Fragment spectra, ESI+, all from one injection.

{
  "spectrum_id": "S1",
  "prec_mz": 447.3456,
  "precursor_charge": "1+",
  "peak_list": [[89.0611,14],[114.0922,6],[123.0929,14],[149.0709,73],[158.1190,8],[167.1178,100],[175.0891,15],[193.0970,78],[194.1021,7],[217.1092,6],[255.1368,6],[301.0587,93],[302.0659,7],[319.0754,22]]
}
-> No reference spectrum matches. Formula: undetermined. Low-mass fragments fit 123.0929 C7H11N2+, 89.0611 C4H9O2+. tR 2.4 min.

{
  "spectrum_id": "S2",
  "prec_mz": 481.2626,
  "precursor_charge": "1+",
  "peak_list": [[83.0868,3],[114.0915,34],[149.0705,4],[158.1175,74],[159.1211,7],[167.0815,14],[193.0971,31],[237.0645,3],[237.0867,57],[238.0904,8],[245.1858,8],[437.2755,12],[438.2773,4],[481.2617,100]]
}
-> Composition C20H42NaO11+; not identified further. Another ion of the same compound would help confirm this. tR 2.4 min.

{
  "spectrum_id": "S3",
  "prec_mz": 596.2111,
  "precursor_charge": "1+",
  "peak_list": [[99.0444,58,"C5H7O2+"],[105.0008,13,"C3H5O2S+"],[130.0322,48,"C5H8NOS+"],[155.0723,16],[173.0807,54,"C8H13O4+"],[194.1148,28,"C6H16N3O4+"],[217.1069,22],[276.1931,100,"C12H26N3O4+"],[322.0951,22],[346.1314,17],[364.1420,31],[467.1691,49],[468.1712,13],[521.1793,16,"C21H33N2O11S+ (C2H5NO2 lost)"]]
}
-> C23H38N3O13S+; most likely C23H37N3O13S as [M+H]+. No structure assigned. Class: Carboxylic acids and derivatives. Confidence 0.83. tR 2.4 min.
Candidates for C23H37N3O13S [M+H]+, with the chance of each: NC(CCC(=O)NC(CSCCC(=O)OCCOCCOC(=O)CCCCC(=O)O)C(=O)NCC(=O)O)C(=O)O (in silico), p=0.10; none of these, p=0.90

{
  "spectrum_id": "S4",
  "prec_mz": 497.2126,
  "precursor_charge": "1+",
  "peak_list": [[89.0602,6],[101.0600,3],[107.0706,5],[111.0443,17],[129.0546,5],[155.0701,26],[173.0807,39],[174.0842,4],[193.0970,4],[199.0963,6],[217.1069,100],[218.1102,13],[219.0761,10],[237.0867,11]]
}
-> Probably not a sample metabolite as such: magnesium adduct ion, MgC17H37N4O9S+. This scan alone may not settle the call. Confidence 0.69. tR 2.4 min.

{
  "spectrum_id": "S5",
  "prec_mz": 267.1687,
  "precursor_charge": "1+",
  "peak_list": [[83.0860,31,"C6H11+"],[84.0893,3],[121.0761,8,"C7H9N2+"],[123.0918,5,"C7H11N2+"],[124.0758,3],[149.0709,29,"C8H9N2O+"],[150.0745,3],[167.0814,100,"C8H11N2O2+"],[168.0850,11],[193.0970,9,"C10H13N2O2+ (C4H10O lost)"],[249.1594,2]]
}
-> Ion formula probably C14H23N2O3+. Confidence 0.86. tR 2.4 min.

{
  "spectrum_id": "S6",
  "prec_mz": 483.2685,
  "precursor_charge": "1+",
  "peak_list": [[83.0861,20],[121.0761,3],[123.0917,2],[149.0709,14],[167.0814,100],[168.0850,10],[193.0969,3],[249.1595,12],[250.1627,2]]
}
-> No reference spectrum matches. Candidate ion formulas, none certain: C28H39N2O3S+, score 0.08. Low-mass fragments fit 83.0861 C6H11+. tR 2.4 min.

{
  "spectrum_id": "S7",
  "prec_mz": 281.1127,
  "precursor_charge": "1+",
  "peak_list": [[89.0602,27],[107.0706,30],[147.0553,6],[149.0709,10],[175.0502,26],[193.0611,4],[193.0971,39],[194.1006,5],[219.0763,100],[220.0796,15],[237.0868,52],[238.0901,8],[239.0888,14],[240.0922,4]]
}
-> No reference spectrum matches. Candidate ion formulas, none certain: C13H17N2O5+, score 0.13. Low-mass fragments fit 89.0602 C4H9O2+. Possible markers: 89.0602 (polyethylene glycol unit). tR 2.4 min.

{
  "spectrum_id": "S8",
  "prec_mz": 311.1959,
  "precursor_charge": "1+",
  "peak_list": [[83.0861,20,"C6H11+"],[101.0601,7,"C5H9O2+"],[123.0918,29,"C7H11N2+"],[149.0711,7,"C8H9N2O+"],[149.1073,23,"C9H13N2+"],[167.0814,7,"C8H11N2O2+"],[167.1177,5,"C9H15N2O+"],[175.0864,14],[193.0971,38,"C10H13N2O2+"],[194.1006,6],[211.1076,100,"C10H15N2O3+"],[212.1109,15],[236.0801,20],[293.1857,4,"C16H25N2O3+ (H2O lost)"]]
}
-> Ion formula probably C16H27N2O4+. Confidence 0.65. tR 2.4 min.

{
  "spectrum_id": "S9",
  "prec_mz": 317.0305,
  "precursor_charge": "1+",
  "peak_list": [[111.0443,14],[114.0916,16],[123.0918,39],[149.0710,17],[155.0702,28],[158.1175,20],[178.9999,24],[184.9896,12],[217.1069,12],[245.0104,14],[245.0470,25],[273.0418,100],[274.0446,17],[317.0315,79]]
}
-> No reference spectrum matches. Formula: undetermined. Precursor loses CO2 to 273.0418, C5H8O4 to 184.9896. tR 2.5 min.

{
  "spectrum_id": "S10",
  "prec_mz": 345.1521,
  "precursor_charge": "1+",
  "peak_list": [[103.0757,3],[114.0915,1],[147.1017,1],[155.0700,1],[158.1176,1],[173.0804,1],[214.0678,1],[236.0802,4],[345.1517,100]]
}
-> Ion formula probably C14H26NaO8+. tR 2.5 min.

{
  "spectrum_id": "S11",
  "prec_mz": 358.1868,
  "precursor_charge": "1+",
  "peak_list": [[89.0602,5],[103.0757,8,"C5H11O2+"],[122.0840,15],[123.0919,18,"C7H11N2+"],[149.0709,33,"C8H9N2O+"],[149.1072,12,"C9H13N2+"],[166.0974,21,"C8H12N3O+"],[167.1178,100,"C9H15N2O+"],[168.1214,11],[175.0865,8,"C10H11N2O+"],[193.0970,22,"C10H13N2O2+"],[209.1380,3],[315.1811,5,"C17H23N4O2+ (HNCO lost)"],[358.1870,6,"C18H24N5O3+ (precursor)"]]
}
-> C18H24N5O3+; most likely C18H23N5O3 as [M+H]+. No structure assigned. Confidence 0.86. tR 2.5 min.

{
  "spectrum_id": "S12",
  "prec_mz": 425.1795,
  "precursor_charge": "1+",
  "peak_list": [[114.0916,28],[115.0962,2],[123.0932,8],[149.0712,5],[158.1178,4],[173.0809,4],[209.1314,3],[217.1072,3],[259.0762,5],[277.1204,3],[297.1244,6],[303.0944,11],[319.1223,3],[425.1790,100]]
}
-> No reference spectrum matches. Formula: undetermined. Low-mass fragments fit 123.0932 C7H11N2+. tR 2.5 min.

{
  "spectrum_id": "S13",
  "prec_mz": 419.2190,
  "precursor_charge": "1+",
  "peak_list": [[106.0654,5,"C7H8N+"],[108.0685,5],[123.0918,100,"C7H11N2+"],[124.0953,9],[149.0709,24,"C8H9N2O+"],[150.0745,2],[271.1550,14,"C15H19N4O+"],[272.1583,3],[297.1343,7,"C16H17N4O2+"]]
}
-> [M+H]+ of C23H26N6O2; a weak lead is Cc1ccc(NC(=O)NC(C)c2ccccn2)cc1NC(=O)NC(C)c1ccccn1 or something close to it. Class: Benzene and substituted derivatives. Confidence 0.51. tR 2.5 min.

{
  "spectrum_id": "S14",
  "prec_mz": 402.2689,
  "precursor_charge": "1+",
  "peak_list": [[89.0602,50,"C4H9O2+"],[103.0757,56,"C5H11O2+"],[107.0705,10,"C4H11O3+"],[114.0915,6],[123.0918,72],[133.0859,32,"C6H13O3+"],[147.1015,21,"C7H15O3+"],[149.0709,100],[167.0813,6],[177.1123,8,"C8H17O4+"],[193.0971,32],[255.1337,15],[297.1344,9],[385.2426,11,"C17H37O9+ (NH3 lost)"]]
}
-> Ion formula probably C17H40NO9+. Confidence 0.75. tR 2.5 min.

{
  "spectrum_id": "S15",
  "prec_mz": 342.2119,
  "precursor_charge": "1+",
  "peak_list": [[89.0602,19,"C4H9O2+"],[103.0757,48,"C5H11O2+"],[109.0765,10],[112.0760,13],[114.0916,30],[123.0918,31],[133.0860,15,"C6H13O3+"],[147.1015,13,"C7H15O3+"],[149.0709,29],[158.1175,41,"C8H16NO2+"],[175.0866,9],[193.0970,12],[229.1908,100],[297.1903,17,"C13H29O7+ (CH3NO lost)"]]
}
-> Ion formula probably C14H32NO8+. This scan alone may not settle the call. Confidence 0.74. tR 2.5 min.

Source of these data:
Species: Homo sapiens
MS platform: Q Exactive
Study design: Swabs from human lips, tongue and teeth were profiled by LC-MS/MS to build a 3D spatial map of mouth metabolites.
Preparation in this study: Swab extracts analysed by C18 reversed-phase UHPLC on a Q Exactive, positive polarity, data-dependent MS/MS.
Material: mouth swab
Method: C18 RP-UHPLC, Q Exactive, positive mode
Data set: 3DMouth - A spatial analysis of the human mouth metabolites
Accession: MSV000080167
